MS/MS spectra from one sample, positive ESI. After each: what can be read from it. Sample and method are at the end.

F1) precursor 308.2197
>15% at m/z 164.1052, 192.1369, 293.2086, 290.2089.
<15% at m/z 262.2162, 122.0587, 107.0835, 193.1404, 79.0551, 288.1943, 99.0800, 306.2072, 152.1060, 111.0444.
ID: C18H30NO3+; most likely C18H29NO3 as [M+H]+. No structure assigned. tR 6.3 min.

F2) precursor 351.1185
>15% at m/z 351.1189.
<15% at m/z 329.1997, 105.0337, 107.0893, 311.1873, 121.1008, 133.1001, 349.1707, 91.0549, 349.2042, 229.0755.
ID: Ion formula probably C21H19O5+. A better scan would help confirm this. tR 6.4 min.

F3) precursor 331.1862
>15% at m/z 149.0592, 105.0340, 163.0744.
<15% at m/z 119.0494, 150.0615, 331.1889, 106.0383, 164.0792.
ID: [M+Na]+ of C18H28O4; best candidate, uncertain: 2-(2-heptoxyethoxy)ethyl benzoate, CCCCCCCOCCOCCOC(=O)c1ccccc1. tR 6.4 min.
Ranked candidates for C18H28O4 [M+Na]+: 2-(2-heptoxyethoxy)ethyl benzoate, CCCCCCCOCCOCCOC(=O)c1ccccc1 58% | other 42%
Peaks: 331.1889 C18H28NaO4+ (precursor) | 163.0744 C10H11O2+ | 149.0592 C9H9O2+ | 119.0494 C8H7O+ | 105.0340 C7H5O+

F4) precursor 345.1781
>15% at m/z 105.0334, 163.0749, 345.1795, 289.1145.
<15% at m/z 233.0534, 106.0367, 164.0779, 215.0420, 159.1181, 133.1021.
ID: [M+Na]+ of C15H31O5P; best candidate, uncertain: butyl 3-dibutoxyphosphorylpropanoate, CCCCOC(=O)CCP(=O)(OCCCC)OCCCC. Another ion of the same compound would help confirm this. tR 6.5 min.
Peaks: 345.1795 C15H31NaO5P+ (precursor) | 233.0534 C7H15NaO5P+ | 163.0749 C10H11O2+ | 105.0334 C7H5O+

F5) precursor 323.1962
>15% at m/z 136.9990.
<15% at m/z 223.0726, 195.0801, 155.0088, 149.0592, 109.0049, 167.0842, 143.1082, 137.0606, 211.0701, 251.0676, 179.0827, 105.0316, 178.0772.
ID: [M+H]+ of C15H31O5P; best candidate, uncertain: butyl 3-dibutoxyphosphorylpropanoate, CCCCOC(=O)CCP(=O)(OCCCC)OCCCC. Likely class: Organic phosphonic acids and derivatives. tR 6.5 min.
Ranked candidates for C15H31O5P [M+H]+: butyl 3-dibutoxyphosphorylpropanoate, CCCCOC(=O)CCP(=O)(OCCCC)OCCCC 66% | other 34%
Peaks: 223.0726 C8H16O5P+ | 149.0592 C9H9O2+ | 136.9990 C3H6O4P+ | 109.0049 C2H6O3P+

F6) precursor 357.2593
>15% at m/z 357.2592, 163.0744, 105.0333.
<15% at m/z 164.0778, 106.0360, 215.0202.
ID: No annotation. tR 6.6 min.

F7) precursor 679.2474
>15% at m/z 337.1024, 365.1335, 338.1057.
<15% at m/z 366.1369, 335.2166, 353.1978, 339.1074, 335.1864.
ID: Ion formula probably C38H40NaO10+. Another ion of the same compound would help confirm this. tR 6.6 min.
Peaks: 337.1024 C18H18NaO5+

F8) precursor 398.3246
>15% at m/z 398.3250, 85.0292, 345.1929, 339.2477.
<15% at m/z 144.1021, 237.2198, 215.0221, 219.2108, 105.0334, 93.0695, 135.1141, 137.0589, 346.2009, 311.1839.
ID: Composition C23H44NO4+; not identified further. A better scan would help confirm this. tR 6.7 min.

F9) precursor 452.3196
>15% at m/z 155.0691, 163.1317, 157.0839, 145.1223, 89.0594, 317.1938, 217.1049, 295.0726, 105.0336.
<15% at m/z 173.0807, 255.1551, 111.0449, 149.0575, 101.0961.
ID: [M+NH4]+ of C22H42O8; best candidate, uncertain: Bis[2-(2-butoxyethoxy)ethyl] hexandioate, CCCCOCCOCCOC(=O)CCCCC(=O)OCCOCCOCCCC. tR 6.7 min.
Ranked candidates for C22H42O8 [M+NH4]+: Bis[2-(2-butoxyethoxy)ethyl] hexandioate, CCCCOCCOCCOC(=O)CCCCC(=O)OCCOCCOCCCC 67% | bis[2-[2-(2-methylpropoxy)ethoxy]ethyl] hexanedioate, CC(C)COCCOCCOC(=O)CCCCC(=O)OCCOCCOCC(C)C 5% | other 28%
Peaks: 217.1049 C10H17O5+ | 173.0807 C8H13O4+ | 163.1317 C8H19O3+ | 155.0691 C8H11O3+ | 145.1223 C8H17O2+ | 105.0336 C7H5O+ | 101.0961 C6H13O+ | 89.0594 C4H9O2+

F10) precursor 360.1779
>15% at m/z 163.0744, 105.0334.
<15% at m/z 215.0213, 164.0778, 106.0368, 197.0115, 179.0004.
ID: [M+NH4]+ of C20H22O5; best candidate, uncertain: Di(propylene glycol) dibenzoate, CC(COCC(C)OC(=O)c1ccccc1)OC(=O)c1ccccc1. Likely class: Benzene and substituted derivatives. tR 6.8 min.
Ranked candidates for C20H22O5 [M+NH4]+: Di(propylene glycol) dibenzoate, CC(COCC(C)OC(=O)c1ccccc1)OC(=O)c1ccccc1 62% | 2-(2-benzoyloxypropoxy)propyl benzoate, CC(COC(=O)c1ccccc1)OCC(C)OC(=O)c1ccccc1 14% | 2-(1-benzoyloxypropan-2-yloxy)propyl benzoate, CC(COC(=O)c1ccccc1)OC(C)COC(=O)c1ccccc1 6% | 3-(3-benzoyloxypropoxy)propyl benzoate, O=C(OCCCOCCCOC(=O)c1ccccc1)c1ccccc1 4% | other 14%
Peaks: 163.0744 C10H11O2+ | 105.0334 C7H5O+

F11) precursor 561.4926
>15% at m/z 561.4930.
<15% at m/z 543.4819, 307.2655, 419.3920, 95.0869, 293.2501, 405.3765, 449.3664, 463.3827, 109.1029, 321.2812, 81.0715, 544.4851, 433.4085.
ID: Losses from the precursor: H2O to 543.4819. tR 6.9 min.

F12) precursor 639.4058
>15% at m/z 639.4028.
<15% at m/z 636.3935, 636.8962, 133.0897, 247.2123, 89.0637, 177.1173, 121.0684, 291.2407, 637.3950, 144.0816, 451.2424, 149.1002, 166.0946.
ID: Composition C33H60NaO10+; not identified further. A better scan would help confirm this. tR 7.0 min.

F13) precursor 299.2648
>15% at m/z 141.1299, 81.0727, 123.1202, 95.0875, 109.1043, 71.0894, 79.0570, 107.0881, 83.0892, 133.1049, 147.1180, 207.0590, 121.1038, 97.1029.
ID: Unassigned. tR 7.4 min.

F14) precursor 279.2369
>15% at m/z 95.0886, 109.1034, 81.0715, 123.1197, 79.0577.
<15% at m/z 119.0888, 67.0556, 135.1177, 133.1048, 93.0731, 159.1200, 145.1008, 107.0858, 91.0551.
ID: No confident match or formula. tR 7.7 min.

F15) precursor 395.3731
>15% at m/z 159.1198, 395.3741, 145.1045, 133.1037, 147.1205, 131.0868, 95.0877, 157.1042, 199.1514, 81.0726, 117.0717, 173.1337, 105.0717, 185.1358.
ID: No annotation. tR 7.8 min.

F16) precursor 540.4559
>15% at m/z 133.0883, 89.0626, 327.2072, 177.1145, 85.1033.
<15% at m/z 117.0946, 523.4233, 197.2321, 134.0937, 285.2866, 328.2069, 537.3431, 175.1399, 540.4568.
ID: Ion formula probably C32H62NO5+. A better scan would help confirm this. tR 7.9 min.

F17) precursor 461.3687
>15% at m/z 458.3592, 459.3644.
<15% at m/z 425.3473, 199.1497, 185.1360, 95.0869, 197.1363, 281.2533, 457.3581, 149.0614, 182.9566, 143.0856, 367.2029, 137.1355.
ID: Losses from the precursor: 2 H2O to 425.3473. Low-mass fragments fit 143.0856 C11H11+. tR 8.0 min.

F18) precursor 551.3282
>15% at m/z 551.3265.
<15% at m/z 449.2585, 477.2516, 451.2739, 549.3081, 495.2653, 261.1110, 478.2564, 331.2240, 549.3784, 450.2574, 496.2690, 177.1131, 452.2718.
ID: Ion formula probably C33H44FN2O4+. A better scan would help confirm this. tR 8.4 min.
Ranked candidates for C33H43FN2O4 [M+H]+: Cc1nc2c(cc(C3CCC(C)(C)CC3)n2C)c(-c2cc(F)c3c(c2C)CCCO3)c1C(OC(C)(C)C)C(=O)O 27% | other 73%
Peaks: 551.3265 C33H44FN2O4+ (precursor) | 495.2653 C29H36FN2O4+ loss of C4H8 | 477.2516 C29H34FN2O3+ loss of C4H10O | 452.2718 C32H35FN+ loss of CH9NO4 | 450.2574 C32H33FN+ | 331.2240 C21H31O3+ | 261.1110 C15H17O4+

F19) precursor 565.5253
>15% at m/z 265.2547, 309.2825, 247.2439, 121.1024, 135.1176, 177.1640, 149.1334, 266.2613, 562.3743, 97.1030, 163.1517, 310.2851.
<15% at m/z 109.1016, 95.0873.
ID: Low-mass fragments fit 109.1016 C8H13+. tR 8.5 min.

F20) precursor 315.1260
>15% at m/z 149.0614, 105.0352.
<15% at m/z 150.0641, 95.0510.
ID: Tentative formulas, best first: C16H19N4OS+ (78% of fragment height). tR 8.7 min.

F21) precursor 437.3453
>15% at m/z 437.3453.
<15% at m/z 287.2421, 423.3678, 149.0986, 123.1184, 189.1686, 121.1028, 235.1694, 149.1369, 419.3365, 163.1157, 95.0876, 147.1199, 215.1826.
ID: Losses from the precursor: H2O to 419.3365. tR 8.9 min.

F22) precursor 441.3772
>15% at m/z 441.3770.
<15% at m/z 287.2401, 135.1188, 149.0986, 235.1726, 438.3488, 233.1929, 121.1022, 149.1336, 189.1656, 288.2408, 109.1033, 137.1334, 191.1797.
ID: Unknown. tR 8.9 min.

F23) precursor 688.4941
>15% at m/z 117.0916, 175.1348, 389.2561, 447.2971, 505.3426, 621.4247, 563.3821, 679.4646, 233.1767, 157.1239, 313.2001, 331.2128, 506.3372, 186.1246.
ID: Ion formula probably C37H70NO10+. Another ion of the same compound would help confirm this. tR 9.0 min.

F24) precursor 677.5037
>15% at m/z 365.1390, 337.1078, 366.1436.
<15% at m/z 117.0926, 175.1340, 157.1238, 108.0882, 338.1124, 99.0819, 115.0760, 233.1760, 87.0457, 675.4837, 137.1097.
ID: Ion formula probably C37H70N2NaO7+. A better scan would help confirm this. tR 9.0 min.

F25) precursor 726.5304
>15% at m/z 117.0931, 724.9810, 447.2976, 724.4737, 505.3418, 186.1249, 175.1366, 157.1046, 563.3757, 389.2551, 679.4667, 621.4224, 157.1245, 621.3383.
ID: Ion formula probably C41H75NO7P+. The selected precursor is its M+2 isotope peak. tR 9.2 min.

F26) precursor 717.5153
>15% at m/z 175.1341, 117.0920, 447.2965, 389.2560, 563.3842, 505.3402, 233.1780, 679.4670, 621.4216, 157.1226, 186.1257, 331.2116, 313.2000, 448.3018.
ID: Low-mass fragments fit 157.1226 C9H17O2+. tR 9.2 min.

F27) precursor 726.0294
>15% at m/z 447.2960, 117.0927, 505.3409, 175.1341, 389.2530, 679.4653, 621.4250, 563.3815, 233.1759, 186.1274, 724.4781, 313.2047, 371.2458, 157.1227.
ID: Low-mass fragments fit 157.1227 C9H17O2+. tR 9.2 min.

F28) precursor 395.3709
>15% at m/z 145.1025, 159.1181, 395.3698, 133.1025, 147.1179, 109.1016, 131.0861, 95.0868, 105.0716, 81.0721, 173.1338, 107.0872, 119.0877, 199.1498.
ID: Low-mass fragments fit 131.0861 C10H11+, 109.1016 C8H13+. tR 9.3 min.

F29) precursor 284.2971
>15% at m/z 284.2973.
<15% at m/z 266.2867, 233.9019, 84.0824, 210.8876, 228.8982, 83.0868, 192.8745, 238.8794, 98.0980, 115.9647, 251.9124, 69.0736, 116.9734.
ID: Reads as inorganic or metal-containing ion. A better scan would help confirm this. tR 9.3 min.

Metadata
Organism or sample type: Homo sapiens
Instrument: maXis
Preparation in this study: Samples extracted with ethanol; C18 reversed-phase UPLC on a Bruker maXis Impact QTOF, positive polarity LC-MS/MS.
This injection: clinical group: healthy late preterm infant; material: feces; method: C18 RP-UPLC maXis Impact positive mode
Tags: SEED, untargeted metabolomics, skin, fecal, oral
